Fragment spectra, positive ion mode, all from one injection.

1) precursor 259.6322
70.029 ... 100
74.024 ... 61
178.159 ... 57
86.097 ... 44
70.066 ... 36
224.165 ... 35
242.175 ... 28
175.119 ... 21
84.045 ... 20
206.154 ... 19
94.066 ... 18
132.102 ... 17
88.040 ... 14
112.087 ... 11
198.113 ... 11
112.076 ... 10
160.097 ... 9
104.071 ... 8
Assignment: No confident match or formula. Eluted at 6.3 min.

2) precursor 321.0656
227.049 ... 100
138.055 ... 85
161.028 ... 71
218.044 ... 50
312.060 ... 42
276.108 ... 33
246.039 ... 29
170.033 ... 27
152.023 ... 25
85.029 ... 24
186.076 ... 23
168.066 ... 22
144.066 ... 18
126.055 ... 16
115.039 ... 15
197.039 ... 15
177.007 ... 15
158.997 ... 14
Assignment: Likely calcium adduct ion: CaC15H16NO3Na+. Eluted at 6.2 min.

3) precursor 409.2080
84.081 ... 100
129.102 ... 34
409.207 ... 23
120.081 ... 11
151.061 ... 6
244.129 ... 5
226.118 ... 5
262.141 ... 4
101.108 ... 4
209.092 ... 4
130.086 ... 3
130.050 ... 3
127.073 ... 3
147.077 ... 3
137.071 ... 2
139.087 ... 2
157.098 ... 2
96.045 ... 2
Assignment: Tentatively Lys-Asp-Phe, NCCCCC(N)C(=O)NC(CC(=O)O)C(=O)NC(Cc1ccccc1)C(=O)O or a related isomer (C19H28N4O6, [M+H]+). Eluted at 6.1 min.
Candidates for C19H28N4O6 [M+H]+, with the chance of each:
- Lys-Asp-Phe, NCCCCC(N)C(=O)NC(CC(=O)O)C(=O)NC(Cc1ccccc1)C(=O)O 0.30
- other 0.70
Peaks:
- 84.081 = C5H10N+
- 101.108 = C5H13N2+
- 120.081 = C8H10N+
- 129.102 = C6H13N2O+
- 209.092 = C10H13N2O3+
- 244.129 = C10H18N3O4+
- 262.141 = C10H20N3O5+
- 409.207 = C19H29N4O6+ precursor

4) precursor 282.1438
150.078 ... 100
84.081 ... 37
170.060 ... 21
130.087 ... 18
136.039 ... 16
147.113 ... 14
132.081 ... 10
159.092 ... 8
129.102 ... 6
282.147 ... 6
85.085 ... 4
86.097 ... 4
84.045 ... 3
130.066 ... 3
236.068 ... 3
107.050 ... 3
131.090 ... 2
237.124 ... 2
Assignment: Low-mass fragments fit 159.092 C10H11N2+, 150.078 C6H8N5+, 147.113 C6H15N2O2+, 132.081 C9H10N+, 130.087 C6H12NO2+, 129.102 C6H13N2O+, 84.081 C5H10N+. Often a marker: 84.081 (lysine or pipecolate immonium); isomers are possible. Eluted at 6.3 min.

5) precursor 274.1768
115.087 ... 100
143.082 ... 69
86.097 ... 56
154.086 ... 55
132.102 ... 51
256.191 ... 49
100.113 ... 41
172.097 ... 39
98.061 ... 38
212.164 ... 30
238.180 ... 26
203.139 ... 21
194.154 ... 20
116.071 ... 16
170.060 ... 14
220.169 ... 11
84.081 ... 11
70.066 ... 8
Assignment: Best ion formula, uncertain: C12H24N3O4+. A better scan would help confirm this. Eluted at 6.2 min.
Peaks:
- 70.066 = C4H8N+
- 84.081 = C5H10N+
- 86.097 = C5H12N+
- 98.061 = C5H8NO+
- 100.113 = C6H14N+
- 115.087 = C5H11N2O+
- 116.071 = C5H10NO2+
- 132.102 = C6H14NO2+
- 143.082 = C6H11N2O2+
- 154.086 = C8H12NO2+
- 172.097 = C8H14NO3+
- 203.139 = C9H19N2O3+

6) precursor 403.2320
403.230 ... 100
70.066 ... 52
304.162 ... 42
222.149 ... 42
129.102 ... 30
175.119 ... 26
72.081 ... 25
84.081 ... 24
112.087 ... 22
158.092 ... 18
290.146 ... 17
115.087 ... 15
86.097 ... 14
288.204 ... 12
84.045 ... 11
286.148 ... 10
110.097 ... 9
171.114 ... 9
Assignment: Low-mass fragments fit 171.114 C8H15N2O2+, 158.092 C6H12N3O2+, 129.102 C6H13N2O+, 115.087 C5H11N2O+, 112.087 C5H10N3+, 110.097 C7H12N+, 86.097 C5H12N+, 84.081 C5H10N+, 84.045 C4H6NO+, 72.081 C4H10N+, 70.066 C4H8N+. Often a marker: 86.097 (leucine or isoleucine immonium), 84.081 (lysine or pipecolate immonium), 84.045 (glutamate or glutamine fragment); isomers are possible. Eluted at 6.1 min.

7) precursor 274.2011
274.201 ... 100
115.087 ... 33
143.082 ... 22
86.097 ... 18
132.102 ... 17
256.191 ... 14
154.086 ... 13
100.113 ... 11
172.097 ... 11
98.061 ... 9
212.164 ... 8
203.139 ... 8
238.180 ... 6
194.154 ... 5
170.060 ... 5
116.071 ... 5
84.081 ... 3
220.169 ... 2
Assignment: Neutral losses: H2O to 256.191, 2 H2O to 238.180. Low-mass fragments fit 172.097 C8H14NO3+, 132.102 C6H14NO2+, 116.071 C5H10NO2+, 100.113 C6H14N+, 98.061 C5H8NO+, 86.097 C5H12N+, 84.081 C5H10N+. Often a marker: 86.097 (leucine or isoleucine immonium); isomers are possible. Eluted at 6.1 min.

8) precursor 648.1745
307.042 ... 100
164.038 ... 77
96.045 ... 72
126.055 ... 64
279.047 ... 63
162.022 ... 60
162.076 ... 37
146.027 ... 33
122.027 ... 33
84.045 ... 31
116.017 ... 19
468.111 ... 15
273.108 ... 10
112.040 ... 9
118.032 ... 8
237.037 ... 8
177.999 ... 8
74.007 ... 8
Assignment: Neutral losses: C6H12O6 to 468.111. Low-mass fragments fit 126.055 C6H8NO2+, 112.040 C5H6NO2+, 96.045 C5H6NO+, 84.045 C4H6NO+. Often a marker: 84.045 (glutamate or glutamine fragment); isomers are possible. Eluted at 6.2 min.

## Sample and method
Organism or sample type: Streptomyces pratensis
Instrument: Q Exactive
Run details: extract: PBS; genotype: wild type; medium: SY
Data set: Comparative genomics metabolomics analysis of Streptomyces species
